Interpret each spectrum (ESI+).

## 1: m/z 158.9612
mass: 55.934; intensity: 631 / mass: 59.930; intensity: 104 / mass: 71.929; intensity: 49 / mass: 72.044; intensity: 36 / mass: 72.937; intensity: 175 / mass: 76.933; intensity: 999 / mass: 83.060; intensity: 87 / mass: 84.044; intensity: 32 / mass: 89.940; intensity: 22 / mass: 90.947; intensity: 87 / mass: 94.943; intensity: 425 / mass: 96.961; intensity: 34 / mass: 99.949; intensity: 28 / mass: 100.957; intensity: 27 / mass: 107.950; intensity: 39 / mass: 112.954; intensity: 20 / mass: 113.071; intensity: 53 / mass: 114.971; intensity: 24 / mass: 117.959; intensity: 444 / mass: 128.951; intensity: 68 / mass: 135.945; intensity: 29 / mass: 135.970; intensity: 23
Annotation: Likely inorganic or metal-containing ion. Estimated probability 0.80. Observed at 8.9 min.

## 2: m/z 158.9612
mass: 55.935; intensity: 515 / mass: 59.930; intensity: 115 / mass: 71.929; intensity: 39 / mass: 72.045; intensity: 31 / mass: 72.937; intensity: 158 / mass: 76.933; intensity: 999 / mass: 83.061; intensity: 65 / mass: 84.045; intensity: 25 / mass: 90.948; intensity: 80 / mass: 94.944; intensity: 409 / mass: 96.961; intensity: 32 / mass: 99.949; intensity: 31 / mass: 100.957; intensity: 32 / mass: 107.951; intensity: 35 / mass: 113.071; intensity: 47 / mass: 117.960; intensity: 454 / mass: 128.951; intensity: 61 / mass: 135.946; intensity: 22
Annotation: Likely inorganic or metal-containing ion. Estimated probability 0.80. Observed at 9.0 min.

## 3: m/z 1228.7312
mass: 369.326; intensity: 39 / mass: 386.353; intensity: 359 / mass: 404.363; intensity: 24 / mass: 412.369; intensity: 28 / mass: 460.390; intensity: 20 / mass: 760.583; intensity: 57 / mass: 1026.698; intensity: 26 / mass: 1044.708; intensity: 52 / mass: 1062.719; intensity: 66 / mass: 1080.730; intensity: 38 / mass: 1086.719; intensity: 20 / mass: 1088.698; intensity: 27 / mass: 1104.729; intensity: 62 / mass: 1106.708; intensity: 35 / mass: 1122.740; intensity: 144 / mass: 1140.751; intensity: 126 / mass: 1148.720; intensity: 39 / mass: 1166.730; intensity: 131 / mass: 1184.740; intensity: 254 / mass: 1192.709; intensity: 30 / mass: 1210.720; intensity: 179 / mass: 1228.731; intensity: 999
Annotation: Tentatively Niphimycin E, CNC(=N)NCCCC=CCCCC(C)CC(C)C1OC(=O)C(C)C(O)C=CC(C)C(O)CC(O)C(C)C(O)CCC(C)C(OC(=O)CC(=O)O)CC2(O)OC(CC(OC(=O)CC(=O)O)CC(O)CC(O)C(C)C(O)C=CC=CC1C)CC(O)C2O or a related isomer (C62H105N3O21, [M+H]+). Estimated probability 0.52. Observed at 9.0 min.
Peak formulas, by exact mass: 369.326 = C25H41N2+ | 386.353 = C25H44N3+ | 404.363 = C25H46N3O+ | 412.369 = C27H46N3+ | 460.390 = C28H50N3O2+ | 1044.708 = C58H98N3O13+ (loss of C4H8O8) | 1062.719 = C58H100N3O14+ (loss of C4H6O7) | 1080.730 = C58H102N3O15+ (loss of C4H4O6) | 1104.729 = C60H102N3O15+ (loss of C2H4O6) | 1106.708 = C59H100N3O16+ (loss of C3H6O5) | 1122.740 = C60H104N3O16+ (loss of C2H2O5) | 1140.751 = C60H106N3O17+ (loss of C2O4) | 1148.720 = C61H102N3O17+ (loss of CH4O4) | 1166.730 = C61H104N3O18+ (loss of CH2O3) | 1184.740 = C61H106N3O19+ (loss of CO2) | 1192.709 = C62H102N3O19+ (loss of 2 H2O) | 1210.720 = C62H104N3O20+ (loss of H2O) | 1228.731 = C62H106N3O21+ precursor
Possible structures for C62H105N3O21 [M+H]+ (probability): 19-O-malonylniphimycin, CNC(=N)NCCCC=CCCCC(C)CC(C)C1OC(=O)C(C)C(O)C=CC(C)C(O)CC(O)C(C)C(O)CCC(C)C(O)CC2(O)OC(CC(OC(=O)CC(=O)O)CC(O)CC(O)C(C)C(O)C=CC=CC1C)CC(OC(=O)CC(=O)O)C2O (21%) | Niphimycin E, CNC(=N)NCCCC=CCCCC(C)CC(C)C1OC(=O)C(C)C(O)C=CC(C)C(O)CC(O)C(C)C(O)CCC(C)C(OC(=O)CC(=O)O)CC2(O)OC(CC(OC(=O)CC(=O)O)CC(O)CC(O)C(C)C(O)C=CC=CC1C)CC(O)C2O (8%) | Niphimycin D, CN=C(N)NCCCC=CCCCC(C)CC(C)C1OC(=O)C(C)C(O)C=CC(C)C(O)CC(O)C(C)C(O)CCC(C)C(O)CC2(O)OC(CC(O)CC(OC(=O)CC(=O)O)CC(O)C(C)C(O)C=CC=CC1C)CC(OC(=O)CC(=O)O)C2O (7%) | CNC(=N)NCCCC=CCCCC(C)CC(C)C1OC(=O)C(C)C(O)C=CC(C)C(O)CC(O)C(C)C(O)CCC(C)C(O)CC2(O)OC(CC(OC(=O)CC(=O)O)CC(O)CC(O)C(C)C(O)C=CC=CC1C)CC(O)C2OC(=O)CC(=O)O (6%) | other (58%)

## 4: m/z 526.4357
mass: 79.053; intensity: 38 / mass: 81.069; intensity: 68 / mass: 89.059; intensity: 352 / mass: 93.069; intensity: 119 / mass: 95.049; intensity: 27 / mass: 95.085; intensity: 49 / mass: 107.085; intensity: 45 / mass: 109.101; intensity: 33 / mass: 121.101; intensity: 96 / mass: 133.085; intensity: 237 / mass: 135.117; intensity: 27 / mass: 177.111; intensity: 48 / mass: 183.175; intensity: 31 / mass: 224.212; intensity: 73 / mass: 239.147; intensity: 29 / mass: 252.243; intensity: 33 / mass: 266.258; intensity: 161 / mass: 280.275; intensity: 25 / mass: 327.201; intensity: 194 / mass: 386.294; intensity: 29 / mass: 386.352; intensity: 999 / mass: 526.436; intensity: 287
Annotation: By mass alone: 133.085 C6H13O3+, 121.101 C9H13+, 93.069 C7H9+, 89.059 C4H9O2+, 81.069 C6H9+. No formula scored well. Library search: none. Observed at 9.0 min.

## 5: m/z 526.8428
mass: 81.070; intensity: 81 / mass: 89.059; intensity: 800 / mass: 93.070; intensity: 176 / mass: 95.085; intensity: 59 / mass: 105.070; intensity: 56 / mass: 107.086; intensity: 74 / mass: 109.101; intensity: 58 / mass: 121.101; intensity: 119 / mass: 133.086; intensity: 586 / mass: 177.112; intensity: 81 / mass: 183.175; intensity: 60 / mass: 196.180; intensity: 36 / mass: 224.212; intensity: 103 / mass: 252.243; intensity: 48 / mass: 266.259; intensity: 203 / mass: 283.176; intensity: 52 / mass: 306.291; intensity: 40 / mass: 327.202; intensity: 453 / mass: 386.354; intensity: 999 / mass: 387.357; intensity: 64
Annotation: By mass alone: 133.086 C6H13O3+, 121.101 C9H13+, 109.101 C8H13+, 107.086 C8H11+, 105.070 C8H9+, 95.085 C7H11+, 93.070 C7H9+, 89.059 C4H9O2+, 81.070 C6H9+. No formula scored well. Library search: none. Observed at 9.0 min.

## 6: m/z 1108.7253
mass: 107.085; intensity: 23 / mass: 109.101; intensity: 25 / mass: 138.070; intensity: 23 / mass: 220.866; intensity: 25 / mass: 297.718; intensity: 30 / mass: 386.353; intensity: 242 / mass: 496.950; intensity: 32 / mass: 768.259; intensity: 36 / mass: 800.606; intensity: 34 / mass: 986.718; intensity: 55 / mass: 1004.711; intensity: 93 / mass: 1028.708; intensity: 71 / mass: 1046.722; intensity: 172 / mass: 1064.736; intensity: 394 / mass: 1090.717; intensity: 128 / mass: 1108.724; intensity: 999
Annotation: Losses from the precursor: CO2 to 1064.736. By mass alone: 109.101 C8H13+, 107.085 C8H11+. No formula scored well. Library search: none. Observed at 9.0 min.

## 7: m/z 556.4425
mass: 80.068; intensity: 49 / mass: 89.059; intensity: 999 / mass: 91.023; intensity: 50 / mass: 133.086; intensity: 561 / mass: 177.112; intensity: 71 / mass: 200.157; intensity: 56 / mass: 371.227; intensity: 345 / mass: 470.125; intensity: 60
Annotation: Likely Octaethylene glycol monododecyl ether, CCCCCCCCCCCCOCCOCCOCCOCCOCCOCCOCCOCCO or a close isomer (C28H58O9, [M+NH4]+). Class: Organooxygen compounds. Estimated probability 0.74. Observed at 9.0 min.
Peak formulas, by exact mass: 89.059 = C4H9O2+ | 133.086 = C6H13O3+ | 177.112 = C8H17O4+ | 371.227 = C16H35O9+ (loss of C12H27N)
Possible structures for C28H58O9 [M+NH4]+ (probability): Octaethylene glycol monododecyl ether, CCCCCCCCCCCCOCCOCCOCCOCCOCCOCCOCCOCCO (74%) | other (26%)

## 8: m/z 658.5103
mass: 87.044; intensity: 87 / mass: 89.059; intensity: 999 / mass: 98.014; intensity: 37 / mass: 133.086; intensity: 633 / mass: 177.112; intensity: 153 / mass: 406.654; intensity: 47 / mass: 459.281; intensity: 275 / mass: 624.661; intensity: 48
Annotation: Ion C33H72NO11+, likely [M+NH4]+ of C33H68O11; structure open. Class: Organooxygen compounds. Estimated probability 0.78. Observed at 9.0 min.
Peak formulas, by exact mass: 87.044 = C4H7O2+ | 89.059 = C4H9O2+ | 133.086 = C6H13O3+ | 177.112 = C8H17O4+
Possible structures for C33H68O11 [M+NH4]+ (probability): C13-Alcohol-10-ethoxylate, CCCCCCCCCCCCCOCCOCCOCCOCCOCCOCCOCCOCCOCCOCCO (23%) | CCCCCCCCCCCC(C)OCCOCCOCCOCCOCCOCCOCCOCCOCCOCCO (20%) | CC(C)CCCCCCCCCCOCCOCCOCCOCCOCCOCCOCCOCCOCCOCCO (5%) | other (52%)

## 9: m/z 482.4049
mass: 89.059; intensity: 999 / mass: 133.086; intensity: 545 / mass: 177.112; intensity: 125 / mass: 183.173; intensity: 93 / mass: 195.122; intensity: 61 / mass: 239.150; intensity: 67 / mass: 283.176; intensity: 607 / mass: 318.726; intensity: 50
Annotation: Ion C25H56NO7+, likely [M+NH4]+ of C25H52O7; structure open. Class: Organooxygen compounds. Estimated probability 0.88. Observed at 9.0 min.
Peak formulas, by exact mass: 183.173 = C12H23O+ | 195.122 = C8H19O5+
Possible structures for C25H52O7 [M+NH4]+ (probability): CCCCCCCCCCCCCOCCOCCOCCOCCOCCOCCO (27%) | CCCCCCCCCCCC(C)OCCOCCOCCOCCOCCOCCO (in silico) (8%) | other (65%)

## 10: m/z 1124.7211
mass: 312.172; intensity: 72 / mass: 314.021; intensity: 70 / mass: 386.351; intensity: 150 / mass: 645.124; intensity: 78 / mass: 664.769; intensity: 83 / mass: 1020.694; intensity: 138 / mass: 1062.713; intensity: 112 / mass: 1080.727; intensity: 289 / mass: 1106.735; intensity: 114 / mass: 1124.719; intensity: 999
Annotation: Tentative composition C59H102N3O17+. Estimated probability 0.77. Observed at 9.0 min.
Peak formulas, by exact mass: 312.172 = C20H24O3+• | 386.351 = C25H44N3+ | 1080.727 = C58H102N3O15+ (loss of CO2) | 1124.719 = C59H102N3O17+ precursor

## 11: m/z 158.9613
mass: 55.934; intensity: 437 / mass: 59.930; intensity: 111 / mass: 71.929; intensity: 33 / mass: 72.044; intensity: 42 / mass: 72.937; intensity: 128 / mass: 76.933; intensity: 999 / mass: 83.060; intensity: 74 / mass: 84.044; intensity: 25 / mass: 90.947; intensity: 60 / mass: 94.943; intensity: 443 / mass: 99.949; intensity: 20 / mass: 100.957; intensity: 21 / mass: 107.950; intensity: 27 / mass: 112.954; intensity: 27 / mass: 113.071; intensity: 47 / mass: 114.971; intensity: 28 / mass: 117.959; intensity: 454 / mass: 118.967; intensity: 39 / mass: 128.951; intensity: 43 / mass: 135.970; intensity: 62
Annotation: Likely inorganic or metal-containing ion. Estimated probability 0.80. Observed at 9.0 min.

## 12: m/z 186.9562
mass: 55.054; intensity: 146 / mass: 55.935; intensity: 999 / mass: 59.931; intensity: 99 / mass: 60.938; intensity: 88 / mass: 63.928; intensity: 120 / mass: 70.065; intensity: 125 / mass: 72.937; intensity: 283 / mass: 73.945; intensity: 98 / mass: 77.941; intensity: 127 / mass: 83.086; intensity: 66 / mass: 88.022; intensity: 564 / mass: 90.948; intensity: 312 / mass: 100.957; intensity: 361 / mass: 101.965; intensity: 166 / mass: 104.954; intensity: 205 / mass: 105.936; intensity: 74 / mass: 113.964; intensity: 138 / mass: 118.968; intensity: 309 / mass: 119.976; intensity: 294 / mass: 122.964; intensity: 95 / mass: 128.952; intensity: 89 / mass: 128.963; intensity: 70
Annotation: Likely inorganic or metal-containing ion. Estimated probability 0.80. Observed at 9.0 min.

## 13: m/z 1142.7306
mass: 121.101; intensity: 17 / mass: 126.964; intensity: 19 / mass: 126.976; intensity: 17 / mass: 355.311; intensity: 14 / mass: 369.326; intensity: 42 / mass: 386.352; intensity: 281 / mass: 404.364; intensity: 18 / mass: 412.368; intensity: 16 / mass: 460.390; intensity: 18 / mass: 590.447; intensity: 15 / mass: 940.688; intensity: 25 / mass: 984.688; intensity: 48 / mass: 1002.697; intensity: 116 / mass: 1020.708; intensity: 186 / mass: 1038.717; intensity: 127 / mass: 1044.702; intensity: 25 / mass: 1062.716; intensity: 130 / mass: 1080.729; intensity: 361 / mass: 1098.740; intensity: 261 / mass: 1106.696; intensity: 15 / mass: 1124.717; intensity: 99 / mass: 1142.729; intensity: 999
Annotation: Tentatively Niphimycin, CNC(=N)NCCCC=CCCCC(C)CC(C)C1OC(=O)C(C)C(O)C=CC(C)C(O)CC(O)C(C)C(O)CCC(C)C(O)CC2(O)OC(CC(OC(=O)CC(=O)O)CC(O)CC(O)C(C)C(O)C=CC=CC1C)CC(O)C2O or a related isomer (C59H103N3O18, [M+H]+). Class: Macrolides and analogues. Estimated probability 0.51. Observed at 9.1 min.
Peak formulas, by exact mass: 121.101 = C9H13+ | 369.326 = C25H41N2+ | 386.352 = C25H44N3+ | 412.368 = C27H46N3+ | 1002.697 = C56H96N3O12+ (loss of C3H8O6) | 1020.708 = C56H98N3O13+ (loss of C3H6O5) | 1038.717 = C56H100N3O14+ (loss of C3H4O4) | 1062.716 = C58H100N3O14+ (loss of CH4O4) | 1080.729 = C58H102N3O15+ (loss of CH2O3) | 1098.740 = C58H104N3O16+ (loss of CO2) | 1124.717 = C59H102N3O17+ (loss of H2O) | 1142.729 = C59H104N3O18+ precursor
Possible structures for C59H103N3O18 [M+H]+ (probability): Niphimycin, CNC(=N)NCCCC=CCCCC(C)CC(C)C1OC(=O)C(C)C(O)C=CC(C)C(O)CC(O)C(C)C(O)CCC(C)C(O)CC2(O)OC(CC(OC(=O)CC(=O)O)CC(O)CC(O)C(C)C(O)C=CC=CC1C)CC(O)C2O (24%) | Scopafungin, CC(CCCC=CCCCN(C)C(=N)N)CC(C)C1OC(=O)C(C)C(O)C=CC(C)C(O)C(C)C(O)C(C)C(O)CCCC(O)CC2(O)OC(CC(OC(=O)CC(=O)O)CC(O)CC(O)C(C)C(O)C=CC=CC1C)CC(O)C2O (19%) | niphimycin C, CN=C(N)NCCCC=CCCCC(C)CC(C)C1OC(=O)C(C)C(O)C=CC(C)C(O)CC(O)C(C)C(O)CCC(C)C(O)CC2(O)OC(CC(O)CC(OC(=O)CC(=O)O)CC(O)C(C)C(O)C=CC=CC1C)CC(O)C2O (13%) | other (44%)

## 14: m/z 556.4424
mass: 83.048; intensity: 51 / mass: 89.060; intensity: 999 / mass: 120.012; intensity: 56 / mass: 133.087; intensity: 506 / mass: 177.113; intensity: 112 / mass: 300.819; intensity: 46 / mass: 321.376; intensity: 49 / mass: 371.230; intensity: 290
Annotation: Tentatively Octaethylene glycol monododecyl ether, CCCCCCCCCCCCOCCOCCOCCOCCOCCOCCOCCOCCO or a related isomer (C28H58O9, [M+NH4]+). This scan alone may not settle the call. Estimated probability 0.67. Observed at 9.1 min.
Peak formulas, by exact mass: 83.048 = C5H7O+ | 89.060 = C4H9O2+ | 177.113 = C8H17O4+
Possible structures for C28H58O9 [M+NH4]+ (probability): Octaethylene glycol monododecyl ether, CCCCCCCCCCCCOCCOCCOCCOCCOCCOCCOCCOCCO (67%) | other (33%)

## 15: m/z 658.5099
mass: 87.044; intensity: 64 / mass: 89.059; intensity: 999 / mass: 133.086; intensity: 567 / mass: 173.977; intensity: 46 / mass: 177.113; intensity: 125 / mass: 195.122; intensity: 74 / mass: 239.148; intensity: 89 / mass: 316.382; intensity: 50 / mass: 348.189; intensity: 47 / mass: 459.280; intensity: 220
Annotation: Ion C33H72NO11+, likely [M+NH4]+ of C33H68O11; structure open. Class: Organooxygen compounds. Estimated probability 0.78. Observed at 9.1 min.
Peak formulas, by exact mass: 87.044 = C4H7O2+ | 89.059 = C4H9O2+ | 133.086 = C6H13O3+ | 177.113 = C8H17O4+ | 195.122 = C8H19O5+ | 239.148 = C10H23O6+ | 459.280 = C20H43O11+ (loss of C13H29N)
Possible structures for C33H68O11 [M+NH4]+ (probability): C13-Alcohol-10-ethoxylate, CCCCCCCCCCCCCOCCOCCOCCOCCOCCOCCOCCOCCOCCOCCO (23%) | CCCCCCCCCCCC(C)OCCOCCOCCOCCOCCOCCOCCOCCOCCOCCO (20%) | CC(C)CCCCCCCCCCOCCOCCOCCOCCOCCOCCOCCOCCOCCOCCO (5%) | other (52%)

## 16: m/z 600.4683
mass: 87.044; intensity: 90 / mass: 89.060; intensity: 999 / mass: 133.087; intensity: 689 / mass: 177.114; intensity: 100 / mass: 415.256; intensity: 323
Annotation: Likely Polidocanol, CCCCCCCCCCCCOCCOCCOCCOCCOCCOCCOCCOCCOCCO or a close isomer (C30H62O10, [M+NH4]+). Class: Organooxygen compounds. Estimated probability 0.86. Observed at 9.1 min.
Peak formulas, by exact mass: 87.044 = C4H7O2+ | 89.060 = C4H9O2+ | 177.114 = C11H15NO+•
Possible structures for C30H62O10 [M+NH4]+ (probability): Polidocanol, CCCCCCCCCCCCOCCOCCOCCOCCOCCOCCOCCOCCOCCO (86%) | other (14%)

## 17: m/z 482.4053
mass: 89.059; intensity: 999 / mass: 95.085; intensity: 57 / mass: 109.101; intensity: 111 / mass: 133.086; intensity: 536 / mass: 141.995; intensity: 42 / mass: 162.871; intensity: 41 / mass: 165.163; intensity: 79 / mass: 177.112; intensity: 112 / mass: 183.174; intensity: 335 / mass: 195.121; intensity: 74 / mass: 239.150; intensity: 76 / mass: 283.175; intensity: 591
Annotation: Ion C25H56NO7+, likely [M+NH4]+ of C25H52O7; structure open. Estimated probability 0.90. Observed at 9.1 min.
Peak formulas, by exact mass: 95.085 = C7H11+ | 109.101 = C8H13+ | 165.163 = C12H21+ | 183.174 = C12H23O+ | 283.175 = C12H27O7+ (loss of C13H29N)
Possible structures for C25H52O7 [M+NH4]+ (probability): CCCCCCCCCCCCCOCCOCCOCCOCCOCCOCCO (28%) | CCCCCCCCCCCC(C)OCCOCCOCCOCCOCCOCCO (in silico) (6%) | other (66%)

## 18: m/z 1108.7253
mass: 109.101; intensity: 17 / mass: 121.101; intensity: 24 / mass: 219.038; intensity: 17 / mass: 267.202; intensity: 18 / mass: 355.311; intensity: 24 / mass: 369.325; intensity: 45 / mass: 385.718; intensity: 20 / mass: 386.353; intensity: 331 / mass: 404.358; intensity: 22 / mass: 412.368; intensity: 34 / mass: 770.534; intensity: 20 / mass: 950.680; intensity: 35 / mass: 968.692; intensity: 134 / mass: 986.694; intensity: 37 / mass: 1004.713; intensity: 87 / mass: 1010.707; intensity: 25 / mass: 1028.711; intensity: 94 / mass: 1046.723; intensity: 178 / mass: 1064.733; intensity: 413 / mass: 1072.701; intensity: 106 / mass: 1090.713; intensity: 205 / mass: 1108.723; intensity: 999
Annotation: Losses from the precursor: H2O to 1090.713, 2 H2O to 1072.701, CO2 to 1064.733. By mass alone: 121.101 C9H13+. No formula scored well. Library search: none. Observed at 9.1 min.

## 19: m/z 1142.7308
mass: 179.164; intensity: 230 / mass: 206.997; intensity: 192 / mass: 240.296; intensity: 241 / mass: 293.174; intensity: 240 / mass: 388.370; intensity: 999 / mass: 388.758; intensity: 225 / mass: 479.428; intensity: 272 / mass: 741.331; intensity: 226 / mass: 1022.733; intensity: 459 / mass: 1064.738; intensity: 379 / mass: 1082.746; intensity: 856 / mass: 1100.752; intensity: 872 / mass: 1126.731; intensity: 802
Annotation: Tentative composition C59H104N3O18+. Observed at 9.1 min.

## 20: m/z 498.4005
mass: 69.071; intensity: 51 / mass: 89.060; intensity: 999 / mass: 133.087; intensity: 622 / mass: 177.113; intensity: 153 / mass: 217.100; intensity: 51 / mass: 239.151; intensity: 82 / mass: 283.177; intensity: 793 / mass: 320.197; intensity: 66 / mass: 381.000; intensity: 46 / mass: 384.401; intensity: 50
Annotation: Tentative composition C25H56NO8+. The call may need more than this one scan. Observed at 9.1 min.

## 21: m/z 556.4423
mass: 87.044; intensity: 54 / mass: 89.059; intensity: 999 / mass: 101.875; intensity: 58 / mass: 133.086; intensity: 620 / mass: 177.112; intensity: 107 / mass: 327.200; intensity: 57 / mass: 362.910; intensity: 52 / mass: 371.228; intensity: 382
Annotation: Likely Octaethylene glycol monododecyl ether, CCCCCCCCCCCCOCCOCCOCCOCCOCCOCCOCCOCCO or a close isomer (C28H58O9, [M+NH4]+). Class: Organooxygen compounds. Estimated probability 0.74. Observed at 9.1 min.
Peak formulas, by exact mass: 87.044 = C4H7O2+ | 89.059 = C4H9O2+ | 133.086 = C6H13O3+ | 177.112 = C8H17O4+ | 327.200 = C14H31O8+ | 371.228 = C16H35O9+ (loss of C12H27N)
Possible structures for C28H58O9 [M+NH4]+ (probability): Octaethylene glycol monododecyl ether, CCCCCCCCCCCCOCCOCCOCCOCCOCCOCCOCCOCCO (74%) | other (26%)

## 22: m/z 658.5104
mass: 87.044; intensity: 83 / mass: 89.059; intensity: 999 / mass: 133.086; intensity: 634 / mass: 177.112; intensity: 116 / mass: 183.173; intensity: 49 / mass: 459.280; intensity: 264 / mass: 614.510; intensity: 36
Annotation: Ion C33H72NO11+, likely [M+NH4]+ of C33H68O11; structure open. Class: Organooxygen compounds. Estimated probability 0.78. Observed at 9.1 min.
Peak formulas, by exact mass: 87.044 = C4H7O2+ | 89.059 = C4H9O2+ | 133.086 = C6H13O3+ | 177.112 = C8H17O4+ | 183.173 = C12H23O+ | 459.280 = C20H43O11+ (loss of C13H29N)
Possible structures for C33H68O11 [M+NH4]+ (probability): C13-Alcohol-10-ethoxylate, CCCCCCCCCCCCCOCCOCCOCCOCCOCCOCCOCCOCCOCCOCCO (23%) | CCCCCCCCCCCC(C)OCCOCCOCCOCCOCCOCCOCCOCCOCCOCCO (20%) | CC(C)CCCCCCCCCCOCCOCCOCCOCCOCCOCCOCCOCCOCCOCCO (5%) | other (52%)

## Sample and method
Source: Amycolatopsis japonicum
Instrument: Orbitrap ID-X
Preparation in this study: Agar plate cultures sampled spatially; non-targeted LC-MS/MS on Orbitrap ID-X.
Sample: setting: agar plate; genotype: EDDS gene deletion mutant
Data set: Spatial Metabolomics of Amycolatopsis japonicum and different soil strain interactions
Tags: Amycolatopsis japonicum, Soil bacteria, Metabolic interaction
